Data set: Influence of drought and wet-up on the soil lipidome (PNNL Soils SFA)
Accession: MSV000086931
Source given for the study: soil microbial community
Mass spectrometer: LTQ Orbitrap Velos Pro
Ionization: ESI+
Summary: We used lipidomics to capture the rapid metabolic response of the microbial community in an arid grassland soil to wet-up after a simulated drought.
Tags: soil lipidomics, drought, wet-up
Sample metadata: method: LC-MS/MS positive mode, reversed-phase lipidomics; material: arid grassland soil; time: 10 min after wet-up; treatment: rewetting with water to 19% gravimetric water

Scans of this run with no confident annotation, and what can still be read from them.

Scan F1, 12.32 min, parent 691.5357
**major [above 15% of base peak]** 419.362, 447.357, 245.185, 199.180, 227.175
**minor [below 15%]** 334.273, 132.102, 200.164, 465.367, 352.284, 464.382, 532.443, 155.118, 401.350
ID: Tentative composition C39H71N4O6+.
Peak assignments: 465.367 = C27H49N2O4+ | 447.357 = C27H47N2O3+ | 419.362 = C26H47N2O2+ | 352.284 = C21H38NO3+ | 334.273 = C21H36NO2+ | 245.185 = C12H25N2O3+ | 227.175 = C12H23N2O2+ | 200.164 = C11H22NO2+ | 199.180 = C11H23N2O+ | 132.102 = C6H14NO2+

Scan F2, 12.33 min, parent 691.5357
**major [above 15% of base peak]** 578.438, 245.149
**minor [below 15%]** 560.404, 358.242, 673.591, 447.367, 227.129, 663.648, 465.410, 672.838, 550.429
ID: Reads as inorganic or metal-containing ion. This scan alone may not settle the call.

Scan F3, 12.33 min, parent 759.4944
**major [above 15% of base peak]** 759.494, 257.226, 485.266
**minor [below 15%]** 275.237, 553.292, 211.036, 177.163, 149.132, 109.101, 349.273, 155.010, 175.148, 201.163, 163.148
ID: By mass alone: 163.148 C12H19+, 149.132 C11H17+, 109.101 C8H13+. Formula candidates: C44H72O8P+, score 0.31. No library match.

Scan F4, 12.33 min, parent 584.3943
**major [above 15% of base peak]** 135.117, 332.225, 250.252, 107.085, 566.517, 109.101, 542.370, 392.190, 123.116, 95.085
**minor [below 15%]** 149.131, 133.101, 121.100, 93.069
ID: By mass alone: 135.117 C10H15+, 133.101 C10H13+, 123.116 C9H15+, 121.100 C9H13+, 109.101 C8H13+, 107.085 C8H11+, 95.085 C7H11+, 93.069 C7H9+. No confident formula. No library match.

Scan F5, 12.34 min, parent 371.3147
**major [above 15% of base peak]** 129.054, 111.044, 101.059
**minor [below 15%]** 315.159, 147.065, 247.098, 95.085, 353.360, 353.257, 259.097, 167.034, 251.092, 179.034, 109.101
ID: [M+H]+ of C22H42O4; best candidate, uncertain: Di(2-ethylhexyl) adipate, CCCCC(CC)COC(=O)CCCCC(=O)OCC(CC)CCCC. Likely class: Fatty Acyls.
Peak assignments: 147.065 = C6H11O4+ | 129.054 = C6H9O3+ | 111.044 = C6H7O2+ | 101.059 = C5H9O2+
Chance of each structure for C22H42O4 [M+H]+: Di(2-ethylhexyl) adipate, CCCCC(CC)COC(=O)CCCCC(=O)OCC(CC)CCCC 0.65 | Dioctyl adipate, CCCCCCCCOC(=O)CCCCC(=O)OCCCCCCCC 0.11 | none of these 0.24

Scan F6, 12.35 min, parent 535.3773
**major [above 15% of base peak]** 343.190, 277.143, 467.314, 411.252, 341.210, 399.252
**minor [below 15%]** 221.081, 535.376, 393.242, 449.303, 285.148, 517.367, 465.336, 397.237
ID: Tentative composition C35H51O4+. Likely class: Prenol lipids.
Peak assignments: 535.376 = C35H51O4+ precursor | 517.367 = C35H49O3+ loss of H2O | 467.314 = C30H43O4+ loss of C5H8 | 465.336 = C31H45O3+ loss of C4H6O | 449.303 = C30H41O3+ loss of C5H10O | 411.252 = C26H35O4+ | 399.252 = C25H35O4+ | 393.242 = C26H33O3+ | 343.190 = C21H27O4+ | 341.210 = C22H29O3+ | 285.148 = C18H21O3+ | 277.143 = C16H21O4+ | 221.081 = C12H13O4+

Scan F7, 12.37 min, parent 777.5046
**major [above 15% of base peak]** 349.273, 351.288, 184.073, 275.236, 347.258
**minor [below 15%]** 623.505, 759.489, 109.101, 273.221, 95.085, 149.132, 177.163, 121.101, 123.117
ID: By mass alone: 149.132 C11H17+, 123.117 C9H15+, 121.101 C9H13+, 109.101 C8H13+, 95.085 C7H11+. No confident formula. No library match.

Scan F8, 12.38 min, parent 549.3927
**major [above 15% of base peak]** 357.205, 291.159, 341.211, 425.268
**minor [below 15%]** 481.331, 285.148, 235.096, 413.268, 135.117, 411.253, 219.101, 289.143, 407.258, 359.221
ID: Tentative composition C36H53O4+. Likely class: Prenol lipids.
Peak assignments: 481.331 = C31H45O4+ loss of C5H8 | 425.268 = C27H37O4+ | 413.268 = C26H37O4+ | 411.253 = C26H35O4+ | 357.205 = C22H29O4+ | 341.211 = C22H29O3+ | 291.159 = C17H23O4+ | 285.148 = C18H21O3+ | 235.096 = C13H15O4+ | 135.117 = C10H15+

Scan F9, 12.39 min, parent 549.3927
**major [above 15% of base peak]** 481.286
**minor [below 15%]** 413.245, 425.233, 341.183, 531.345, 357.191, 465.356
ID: Tentative composition C36H53O4+. This scan alone may not settle the call. Much of the strong signal is not assigned to this ion.

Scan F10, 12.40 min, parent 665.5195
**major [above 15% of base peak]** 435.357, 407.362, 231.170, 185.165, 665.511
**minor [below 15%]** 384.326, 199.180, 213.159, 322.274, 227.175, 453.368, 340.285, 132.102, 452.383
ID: C37H69N4O6+; most likely C37H68N4O6 as [M+H]+. No structure assigned.
Peak assignments: 453.368 = C26H49N2O4+ | 435.357 = C26H47N2O3+ | 407.362 = C25H47N2O2+ | 384.326 = C26H42NO+ | 340.285 = C20H38NO3+ | 322.274 = C20H36NO2+ | 231.170 = C11H23N2O3+ | 227.175 = C12H23N2O2+ | 213.159 = C11H21N2O2+ | 199.180 = C11H23N2O+ | 185.165 = C10H21N2O+

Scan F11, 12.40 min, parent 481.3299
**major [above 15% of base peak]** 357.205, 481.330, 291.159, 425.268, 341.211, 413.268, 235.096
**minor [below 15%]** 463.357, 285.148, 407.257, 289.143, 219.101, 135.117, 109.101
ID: Tentative composition C31H45O4+.
Peak assignments: 481.330 = C31H45O4+ precursor | 425.268 = C27H37O4+ loss of C4H8 | 413.268 = C26H37O4+ loss of C5H8 | 407.257 = C27H35O3+ loss of C4H10O | 357.205 = C22H29O4+ | 341.211 = C22H29O3+ | 291.159 = C17H23O4+ | 285.148 = C18H21O3+ | 235.096 = C13H15O4+

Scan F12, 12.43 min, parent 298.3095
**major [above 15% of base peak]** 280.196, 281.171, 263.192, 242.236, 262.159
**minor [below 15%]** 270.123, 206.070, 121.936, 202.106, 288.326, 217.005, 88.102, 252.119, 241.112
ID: Tentative composition C19H40NO+.

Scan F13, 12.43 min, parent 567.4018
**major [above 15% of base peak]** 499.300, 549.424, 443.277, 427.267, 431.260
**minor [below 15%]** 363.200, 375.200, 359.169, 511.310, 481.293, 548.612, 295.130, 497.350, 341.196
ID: Tentative composition C36H55O5+. This scan alone may not settle the call. Much of the strong signal is not assigned to this ion.

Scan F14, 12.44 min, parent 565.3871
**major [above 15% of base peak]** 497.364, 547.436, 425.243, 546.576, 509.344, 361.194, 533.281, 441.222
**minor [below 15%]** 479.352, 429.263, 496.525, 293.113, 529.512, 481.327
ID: Tentative composition C36H53O5+. This scan alone may not settle the call. Much of the strong signal is not assigned to this ion.

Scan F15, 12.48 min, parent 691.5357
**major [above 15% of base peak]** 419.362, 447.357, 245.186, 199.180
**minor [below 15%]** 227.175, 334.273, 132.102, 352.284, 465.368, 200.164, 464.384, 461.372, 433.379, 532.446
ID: Tentative composition C39H71N4O6+.
Peak assignments: 447.357 = C27H47N2O3+ | 419.362 = C26H47N2O2+ | 334.273 = C21H36NO2+ | 245.186 = C12H25N2O3+ | 227.175 = C12H23N2O2+ | 199.180 = C11H23N2O+ | 132.102 = C6H14NO2+
